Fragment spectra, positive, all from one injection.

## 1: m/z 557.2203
81.0703:1, 95.0855:1, 107.0856:2
109.0650:2, 109.1011:2, 119.0855:1
121.1010:1, 123.0803:1, 127.0367:1
195.0627:27 C8H12NaO4+, 213.0733:12 C8H14NaO5+, 281.0996:47 C12H18NaO6+
299.1101:21 C12H20NaO7+, 367.1365:25 C16H24NaO8+, 385.1469:14 C16H26NaO9+
453.1732:13 C20H30NaO10+, 471.1839:11 C20H32NaO11+ loss of C4H6O2, 557.2200:100 precursor
Result: [M+Na]+ of C24H38O13, probably CC(O)CC(=O)OC(C)CC(=O)OC(C)CC(=O)OC(C)CC(=O)OC(C)CC(=O)OC(C)CC(=O)O. Likely class: Carboxylic acids and derivatives. RT = 8.1 min.
Structure candidates for C24H38O13 [M+Na]+, most likely first: CC(O)CC(=O)OC(C)CC(=O)OC(C)CC(=O)OC(C)CC(=O)OC(C)CC(=O)OC(C)CC(=O)O 0.79; none of these 0.21

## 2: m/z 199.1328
81.0700:4, 83.0493:5 C5H7O+, 85.0649:4 C5H9O+
93.0699:8 C7H9+, 95.0855:10 C7H11+, 102.0914:10
107.0856:15 C8H11+ loss of C3H8O3, 109.1012:4 C8H13+ loss of C3H6O3, 111.0441:88 C6H7O2+ loss of C5H12O
125.0597:19 C7H9O2+ loss of C4H10O, 135.0804:13 C9H11O+ loss of C2H8O2, 135.1168:23 C10H15+ loss of CH2O2 + H2O
139.0753:4 C8H11O2+ loss of C3H8O, 145.1012:19 C11H13+ loss of 3 H2O, 153.1274:7 C10H17O+ loss of CH2O2
158.1540:100, 163.1118:26 C11H15O+ loss of 2 H2O, 181.1223:39 C11H17O2+ loss of H2O
Result: Ion C11H19O3+, likely [M+H]+ of C11H18O3; structure open. RT = 8.1 min

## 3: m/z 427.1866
93.0700:7 C7H9+, 95.0856:8 C7H11+, 101.0597:7 C5H9O2+
105.0700:8 C8H9+, 107.0856:10 C8H11+, 109.0648:7 C7H9O+
109.1013:8 C8H13+, 119.0855:8 C9H11+, 121.1012:8
123.0804:8 C8H11O+, 133.1013:7, 135.0804:13 C9H11O+
145.1013:9 C11H13+, 147.0804:7 C10H11O+, 161.0963:12 C11H13O+
173.0960:26 C12H13O+, 234.1125:100 C13H16NO3+, 409.2039:8
Result: Ion C23H27N2O6+, likely [M+H]+ of C23H26N2O6; structure open. This scan alone may not settle the call. RT = 8.1 min.
Structure candidates for C23H26N2O6 [M+H]+, most likely first: CC(C)(c1ccc(OCC2CNC(=O)O2)cc1)c1ccc(OCC2CNC(=O)O2)cc1 0.37; none of these 0.63

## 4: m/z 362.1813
81.0701:3, 85.0286:3, 87.0442:12 C4H7O2+
93.0700:3, 95.0856:3, 107.0858:3
109.1013:3, 119.0854:3, 121.1012:3
123.0807:3, 155.0703:100 C8H11O3+, 173.0813:10 C8H13O4+
241.1068:11 C12H17O5+, 259.1175:18 C12H19O6+, 299.1642:4
327.1585:6, 344.1916:5, 345.1570:17
Result: Tentatively CC1CC(=O)OC(C)CC(=O)OC(C)CC(=O)OC(C)CC(=O)O1 (C16H24O8, [M+NH4]+). RT = 8.2 min.
Structure candidates for C16H24O8 [M+NH4]+, most likely first: CC1CC(=O)OC(C)CC(=O)OC(C)CC(=O)OC(C)CC(=O)O1 0.52; none of these 0.48

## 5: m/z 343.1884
81.0700:4 C6H9+, 83.0857:50 C6H11+, 89.0598:14 C4H9O2+
93.0698:4 C7H9+, 95.0855:5 C7H11+, 98.9842:100 H4O4P+
101.0961:64 C6H13O+, 107.0855:5 C8H11+, 119.0855:4 C9H11+
124.9998:36 C2H6O4P+, 143.0104:92 C2H8O5P+, 169.0261:7 C4H10O5P+
187.0366:10 C4H12O6P+, 199.0729:32 C6H16O5P+, 243.0993:98 C8H20O6P+
299.1622:4 C12H28O6P+ loss of C2H4O, 325.1434:5, 343.1891:31 precursor
Result: Tentatively bis(2-butoxyethyl) 2-hydroxyethyl phosphate, CCCCOCCOP(=O)(OCCO)OCCOCCCC (C14H31O7P, [M+H]+). Likely class: Organic phosphoric acids and derivatives. RT = 8.2 min.
Structure candidates for C14H31O7P [M+H]+, most likely first: bis(2-butoxyethyl) 2-hydroxyethyl phosphate, CCCCOCCOP(=O)(OCCO)OCCOCCCC 0.62; CCCCOCCOCCOP(=O)(O)OCCOCCCC (in silico) 0.05; none of these 0.33

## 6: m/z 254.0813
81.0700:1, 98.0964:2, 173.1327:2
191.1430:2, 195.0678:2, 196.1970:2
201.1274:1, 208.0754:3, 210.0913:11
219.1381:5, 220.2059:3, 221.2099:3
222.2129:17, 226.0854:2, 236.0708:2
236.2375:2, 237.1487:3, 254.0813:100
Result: Ion formula probably C15H12NO3+. This scan alone may not settle the call. RT = 8.2 min

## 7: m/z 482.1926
269.1298:5, 284.1156:5, 320.1393:5 C19H18N3O2+
358.1554:6 C22H20N3O2+, 362.1501:22 C21H20N3O3+, 363.1655:7
376.1656:8 C22H22N3O3+, 380.1606:11 C21H22N3O4+, 386.1501:6 C23H20N3O3+ loss of C2H8O4
389.1373:13, 404.1605:55 C23H22N3O4+ loss of C2H6O3, 406.1761:5 C23H24N3O4+ loss of C2H4O3
408.1547:4 C22H22N3O5+ loss of C3H6O2, 422.1711:100 C23H24N3O5+ loss of C2H4O2, 432.1560:6 C24H22N3O5+ loss of CH6O2
440.1815:6 C23H26N3O6+ loss of C2H2O, 450.1660:29 C24H24N3O6+ loss of CH4O, 482.1913:40 precursor
Result: Ion C25H28N3O7+, likely [M+H]+ of C25H27N3O7; structure open. Likely class: Tetrapyrroles and derivatives. RT = 8.2 min

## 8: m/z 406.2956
81.0701:11 C6H9+, 87.0442:14 C4H7O2+, 93.0699:11 C7H9+
95.0855:10 C7H11+, 104.0706:59 C4H10NO2+, 107.0855:27 C8H11+
109.1012:9 C8H13+, 125.0597:24 C7H9O2+, 133.1012:12
135.0804:18 C9H11O+, 153.0910:36 C9H13O2+, 161.0960:10 C11H13O+
172.1332:81 C9H18NO2+, 189.1638:17 C14H21+, 217.1589:15 C15H21O+
371.1861:12, 389.1970:12, 406.2960:100 precursor
Result: Ion C24H40NO4+, likely [M+H]+ of C24H39NO4; structure open. Likely class: Prenol lipids. RT = 8.2 min

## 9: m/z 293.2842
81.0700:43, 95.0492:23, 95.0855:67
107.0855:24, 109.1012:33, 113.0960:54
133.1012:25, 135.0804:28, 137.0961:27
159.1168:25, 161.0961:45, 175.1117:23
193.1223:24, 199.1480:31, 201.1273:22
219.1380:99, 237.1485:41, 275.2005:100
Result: Fragments with one fitting formula: 137.0961 C9H13O+, 113.0960 C7H13O+, 109.1012 C8H13+, 107.0855 C8H11+, 95.0855 C7H11+, 95.0492 C6H7O+, 81.0700 C6H9+. RT = 8.3 min

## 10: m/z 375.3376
81.0700:7 C6H9+, 85.0762:100 C4H9N2+, 87.0918:9 C4H11N2+
95.0856:9 C7H11+, 99.0917:14 C5H11N2+, 107.0855:9 C8H11+
109.1012:10 C8H13+, 119.0856:7 C9H11+, 121.1012:6
133.1012:7, 147.1169:6 C11H15+, 153.1387:10 C9H17N2+
154.1465:50, 155.1543:19 C9H19N2+, 306.2667:39 C19H34N2O+•
357.2062:8, 359.0284:8, 375.3372:53 precursor
Result: Ion formula probably C24H43N2O+. RT = 8.4 min

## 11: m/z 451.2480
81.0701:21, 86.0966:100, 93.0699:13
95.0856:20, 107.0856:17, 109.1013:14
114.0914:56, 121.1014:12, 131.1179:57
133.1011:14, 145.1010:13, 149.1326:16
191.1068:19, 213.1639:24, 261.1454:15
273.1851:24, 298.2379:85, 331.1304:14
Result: Fragments with one fitting formula: 149.1326 C11H17+, 145.1010 C11H13+, 131.1179 C6H15N2O+, 114.0914 C6H12NO+, 109.1013 C8H13+, 107.0856 C8H11+, 95.0856 C7H11+, 93.0699 C7H9+, 86.0966 C5H12N+, 81.0701 C6H9+. Commonly read as 86.0966 (leucine or isoleucine immonium), though other structures fit. RT = 8.4 min

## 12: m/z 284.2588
83.0857:26 C6H11+, 96.0808:18 C6H10N+, 98.9841:4
107.0856:2 C8H11+, 109.1011:2 C8H13+, 125.1325:8 C9H17+
128.1069:12 C7H14NO+, 147.1167:2 C11H15+, 157.1587:7 C10H21O+
175.1480:3, 200.0706:2, 203.1428:2
220.2060:10 C15H26N+ loss of C2H8O2, 221.1537:9, 249.1485:4
252.2322:45 C16H30NO+ loss of CH4O, 267.1594:4, 284.2587:100 precursor
Result: Ion C17H34NO2+, likely [M+H]+ of C17H33NO2; structure open. RT = 8.4 min

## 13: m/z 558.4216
81.0699:2, 95.0494:2, 95.0855:2
97.0650:3, 99.0441:2, 99.0804:5 C6H11O+
101.0962:4 C6H13O+, 107.0857:2, 109.1015:2
115.0754:10 C6H11O2+, 117.0911:100 C6H13O2+, 119.0856:2
175.1330:40 C9H19O3+, 233.1749:15 C12H25O4+, 251.1870:2
291.2169:3, 447.3470:2, 541.3943:3
Result: Tentatively PPG (9), CC(O)COC(C)COC(C)COC(C)COC(C)COC(C)COC(C)COC(C)COC(C)CO (C27H56O10, [M+NH4]+). Likely class: Organooxygen compounds. RT = 8.4 min.
Structure candidates for C27H56O10 [M+NH4]+, most likely first: PPG (9), CC(O)COC(C)COC(C)COC(C)COC(C)COC(C)COC(C)COC(C)COC(C)CO 0.66; none of these 0.34

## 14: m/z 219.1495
83.0857:6 C6H11+, 94.0652:70 C6H8N+, 100.1121:5 C6H14N+
105.0699:4 C8H9+, 107.0855:4 C8H11+, 119.0856:4 C9H11+
121.1012:5, 131.0855:5 C10H11+ loss of C3H8N2O, 137.0710:41 C7H9N2O+ loss of C6H10
145.1012:7 C11H13+ loss of C2H6N2O, 159.0807:4 C11H11O+ loss of C2H8N2, 159.1170:9 C12H15+ loss of CH4N2O
161.0962:5 C11H13O+ loss of C2H6N2, 173.1326:6, 177.1274:4 C12H17O+ loss of CH2N2
201.0910:4, 201.1273:6, 219.1504:100 precursor
Result: [M+H]+ of C13H18N2O, probably 1-cyclohexyl-3-phenylurea, O=C(Nc1ccccc1)NC1CCCCC1. Likely class: Benzene and substituted derivatives. RT = 8.4 min.
Structure candidates for C13H18N2O [M+H]+, most likely first: 1-cyclohexyl-3-phenylurea, O=C(Nc1ccccc1)NC1CCCCC1 0.77; none of these 0.23

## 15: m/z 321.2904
81.0700:30 C6H9+, 93.0699:19 C7H9+, 95.0856:37 C7H11+
100.0757:59 C5H10NO+, 107.0856:24 C8H11+, 109.1013:43 C8H13+
117.1023:100 C5H13N2O+, 119.0856:15 C9H11+, 121.1012:20
123.1168:20 C9H15+, 133.1011:14, 135.1168:21 C10H15+
145.1012:13 C11H13+, 149.1326:27 C11H17+, 261.1481:16
303.1593:16, 303.1954:14, 321.2908:36 precursor
Result: Ion formula probably C20H37N2O+. The call may need more than this one scan. RT = 8.4 min

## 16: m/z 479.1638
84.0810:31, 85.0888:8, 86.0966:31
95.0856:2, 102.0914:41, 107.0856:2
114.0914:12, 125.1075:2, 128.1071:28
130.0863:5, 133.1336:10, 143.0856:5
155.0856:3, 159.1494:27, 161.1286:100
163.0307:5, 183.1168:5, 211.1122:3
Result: Tentative formulas, best first: C26H27N2O5S+ (97% of fragment height). The first would be C26H26N2O5S as [M+H]+. Assuming C26H27N2O5S+: assigned ions: 183.1168 C14H15+, 161.1286 C7H17N2O2+, 143.0856 C11H11+, 133.1336 C6H17N2O+, 130.0863 C6H12NO2+, 128.1071 C7H14NO+, 114.0914 C6H12NO+, 102.0914 C5H12NO+, 86.0966 C5H12N+, 84.0810 C5H10N+. RT = 8.5 min

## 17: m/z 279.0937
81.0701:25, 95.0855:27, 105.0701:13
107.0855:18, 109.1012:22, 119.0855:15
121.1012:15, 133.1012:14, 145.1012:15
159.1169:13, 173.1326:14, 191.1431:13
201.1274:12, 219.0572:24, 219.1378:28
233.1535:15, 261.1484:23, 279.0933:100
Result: Ion formula probably C18H16OP+. This scan alone may not settle the call. RT = 8.5 min

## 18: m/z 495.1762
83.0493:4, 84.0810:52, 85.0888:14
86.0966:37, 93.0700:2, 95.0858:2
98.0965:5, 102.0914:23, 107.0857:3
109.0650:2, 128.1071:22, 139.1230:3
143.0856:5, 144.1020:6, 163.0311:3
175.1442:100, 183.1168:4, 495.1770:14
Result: Tentative formulas, best first: C26H27N2O8+ (97% of fragment height). Assuming C26H27N2O8+: fragments: 144.1020 C7H14NO2+, 143.0856 C11H11+, 128.1071 C7H14NO+, 102.0914 C5H12NO+, 98.0965 C6H12N+, 86.0966 C5H12N+, 84.0810 C5H10N+, 83.0493 C5H7O+. RT = 8.5 min

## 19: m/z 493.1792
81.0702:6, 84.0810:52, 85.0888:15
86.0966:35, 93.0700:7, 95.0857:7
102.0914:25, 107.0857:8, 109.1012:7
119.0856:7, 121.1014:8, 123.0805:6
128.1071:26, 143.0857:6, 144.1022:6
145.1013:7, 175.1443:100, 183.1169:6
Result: Tentative formulas, best first: C27H29N2O5S+ (100% of fragment height). The first would be C27H28N2O5S as [M+H]+. Assuming C27H29N2O5S+: assigned ions: 183.1169 C14H15+, 175.1443 C8H19N2O2+, 145.1013 C11H13+, 144.1022 C7H14NO2+, 143.0857 C11H11+, 128.1071 C7H14NO+, 123.0805 C8H11O+, 119.0856 C9H11+, 109.1012 C8H13+, 107.0857 C8H11+, 102.0914 C5H12NO+, 95.0857 C7H11+, 93.0700 C7H9+, 86.0966 C5H12N+, 84.0810 C5H10N+, 81.0702 C6H9+. RT = 8.5 min

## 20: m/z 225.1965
81.0701:2, 83.0857:6 C6H11+, 95.0856:2 C7H11+
99.0441:2, 100.1121:40 C6H14N+, 107.0855:3 C8H11+
109.0649:3 C7H9O+, 109.1013:2 C8H13+, 111.0442:2
121.1012:2, 123.0805:6 C8H11O+, 143.1179:8 C7H15N2O+ loss of C6H10
147.1168:2 C11H15+ loss of C2H10N2O, 149.0961:2, 165.1275:3 C11H17O+ loss of C2H8N2
179.1431:3 C12H19O+ loss of CH6N2, 207.1381:3, 225.1963:100 precursor
Result: Tentatively Dicyclohexylurea, O=C(NC1CCCCC1)NC1CCCCC1 (C13H24N2O, [M+H]+). RT = 8.5 min.
Structure candidates for C13H24N2O [M+H]+, most likely first: Dicyclohexylurea, O=C(NC1CCCCC1)NC1CCCCC1 0.70; none of these 0.30

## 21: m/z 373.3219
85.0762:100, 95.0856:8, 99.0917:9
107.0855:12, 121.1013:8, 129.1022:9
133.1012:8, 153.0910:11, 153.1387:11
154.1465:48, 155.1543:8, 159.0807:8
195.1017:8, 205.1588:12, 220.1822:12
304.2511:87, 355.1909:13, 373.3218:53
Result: Fragments with one fitting formula: 155.1543 C9H19N2+, 153.1387 C9H17N2+, 153.0910 C9H13O2+, 129.1022 C6H13N2O+, 107.0855 C8H11+, 99.0917 C5H11N2+, 95.0856 C7H11+, 85.0762 C4H9N2+. Tentative formulas, best first: C24H41N2O+ (84% of fragment height). RT = 8.5 min

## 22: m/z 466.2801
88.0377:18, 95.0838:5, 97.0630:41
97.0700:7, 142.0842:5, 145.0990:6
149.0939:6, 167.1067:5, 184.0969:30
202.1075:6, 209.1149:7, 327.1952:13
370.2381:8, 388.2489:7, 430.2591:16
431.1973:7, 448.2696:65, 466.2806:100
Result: Neutral losses: H2O to 448.2696, 2 H2O to 430.2591. Fragments with one fitting formula: 167.1067 C10H15O2+. RT = 8.7 min

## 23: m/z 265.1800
95.0855:19 C7H11+, 100.0756:100, 107.0855:18 C8H11+
109.1012:21 C8H13+, 119.0855:19 C9H11+, 123.0804:94 C8H11O+
135.0803:34 C9H11O+, 138.1038:60, 145.1012:21 C11H13+
149.0961:20 C10H13O+, 191.1066:19 C12H15O2+ loss of C4H10O, 191.1429:32 C13H19O+ loss of C3H6O2
205.1227:23 C13H17O2+ loss of C3H8O, 205.1586:76 C14H21O+ loss of C2H4O2, 233.1172:19
247.1326:22, 247.1689:34 C16H23O2+ loss of H2O, 265.1796:76 precursor
Result: Composition C16H25O3+; not identified further. RT = 8.8 min

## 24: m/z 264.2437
75.0443:9, 81.0701:1, 93.0700:1
95.0855:1, 107.0855:1, 119.0854:1
128.1182:28 C6H14N3+, 180.1380:2, 189.1144:4
196.1807:36 C11H22N3+ loss of C5H8, 200.1510:1, 217.1100:1
218.1580:1, 232.1332:15, 246.1205:1
246.1555:3, 247.1329:1, 264.2434:100 precursor
Result: Ion C16H30N3+, likely [M+H]+ of C16H29N3; structure open. This scan alone may not settle the call. RT = 8.8 min.
Structure candidates for C16H29N3 [M+H]+, most likely first: 1,2,3-tris(3-methylbut-2-enyl)guanidine, CC(C)=CCN=C(NCC=C(C)C)NCC=C(C)C 0.13; CC(C)=CCNC(=N)N(CC=C(C)C)CC=C(C)C (in silico) 0.04; none of these 0.83

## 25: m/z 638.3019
87.0441:22 C4H7O2+, 105.0546:3, 155.0702:100 C8H11O3+
173.0809:18 C8H13O4+, 191.0913:7 C8H15O5+, 241.1070:14 C12H17O5+
259.1175:22 C12H19O6+, 277.1280:6 C12H21O7+, 327.1433:2
345.1544:13 C16H25O8+, 363.1649:5 C16H27O9+, 431.1902:3
449.2012:3
Result: [M+NH4]+ of C28H44O15, probably CC(O)CC(=O)OC(C)CC(=O)OC(C)CC(=O)OC(C)CC(=O)OC(C)CC(=O)OC(C)CC(=O)OC(C)CC(=O)O. Likely class: Carboxylic acids and derivatives. RT = 8.8 min.
Structure candidates for C28H44O15 [M+NH4]+, most likely first: CC(O)CC(=O)OC(C)CC(=O)OC(C)CC(=O)OC(C)CC(=O)OC(C)CC(=O)OC(C)CC(=O)OC(C)CC(=O)O 0.75; none of these 0.25

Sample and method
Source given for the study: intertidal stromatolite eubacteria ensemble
Mass spectrometer: Q Exactive
Sample: method: C18 reverse phase, positive ESI, Q Exactive; site: S8; material: pool water (dissolved organic matter); setting: stromatolite barrage pool
Study: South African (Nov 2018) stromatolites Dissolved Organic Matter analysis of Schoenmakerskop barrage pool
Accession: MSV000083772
